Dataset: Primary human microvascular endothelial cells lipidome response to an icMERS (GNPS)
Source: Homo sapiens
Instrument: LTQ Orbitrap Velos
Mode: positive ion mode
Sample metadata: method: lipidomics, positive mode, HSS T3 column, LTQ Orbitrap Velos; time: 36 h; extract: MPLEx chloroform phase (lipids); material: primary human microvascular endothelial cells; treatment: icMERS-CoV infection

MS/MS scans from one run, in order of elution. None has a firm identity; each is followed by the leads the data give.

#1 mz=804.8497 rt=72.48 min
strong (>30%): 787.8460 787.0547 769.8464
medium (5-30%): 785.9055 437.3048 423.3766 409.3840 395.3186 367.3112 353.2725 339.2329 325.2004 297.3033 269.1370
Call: Best ion formula, uncertain: C54H110NO2+. A better scan would help confirm this.

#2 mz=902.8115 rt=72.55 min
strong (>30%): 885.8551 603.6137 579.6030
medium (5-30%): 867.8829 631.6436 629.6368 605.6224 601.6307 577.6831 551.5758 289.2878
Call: Best ion formula, uncertain: C57H108NO6+. A better scan would help confirm this.

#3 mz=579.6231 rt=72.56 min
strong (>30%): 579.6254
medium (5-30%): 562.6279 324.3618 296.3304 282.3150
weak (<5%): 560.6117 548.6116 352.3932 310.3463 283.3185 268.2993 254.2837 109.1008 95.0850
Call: Best ion formula, uncertain: C39H80NO+. The selected precursor is its M+1 isotope peak.

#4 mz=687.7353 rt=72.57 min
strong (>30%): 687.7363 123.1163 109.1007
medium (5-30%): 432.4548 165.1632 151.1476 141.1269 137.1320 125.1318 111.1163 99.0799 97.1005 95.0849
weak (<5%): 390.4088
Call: Candidate ion formulas, none certain: C48H95O+ (92% of fragment height). Top candidate: [M+H]+ of C48H94O. If C48H95O+: main product ions: 165.1632 C12H21+, 151.1476 C11H19+, 141.1269 C9H17O+, 137.1320 C10H17+, 125.1318 C9H17+, 123.1163 C9H15+, 111.1163 C8H15+, 109.1007 C8H13+, 99.0799 C6H11O+, 97.1005 C7H13+, 95.0849 C7H11+.

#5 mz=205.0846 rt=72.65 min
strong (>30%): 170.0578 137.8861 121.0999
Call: Best ion formula, uncertain: C12H13O3+.

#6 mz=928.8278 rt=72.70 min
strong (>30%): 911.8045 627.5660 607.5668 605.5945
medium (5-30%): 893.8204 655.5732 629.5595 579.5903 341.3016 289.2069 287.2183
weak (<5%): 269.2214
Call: The ion is C59H110NO6+. Class: Glycerolipids.
Assigned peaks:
  m/z 341.3016 C21H41O3+
  m/z 627.5660 C42H75O3+
  m/z 911.8045 C59H107O6+ (NH3 lost)

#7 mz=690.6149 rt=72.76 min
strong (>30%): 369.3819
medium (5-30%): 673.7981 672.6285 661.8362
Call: Best ion formula, uncertain: C47H80NO2+. A better scan would help confirm this.

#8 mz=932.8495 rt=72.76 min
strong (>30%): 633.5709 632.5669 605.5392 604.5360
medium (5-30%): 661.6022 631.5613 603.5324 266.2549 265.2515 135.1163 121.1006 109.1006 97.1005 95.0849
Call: Best ion formula, uncertain: C59H112NO6+. The selected precursor is its M+2 isotope peak.
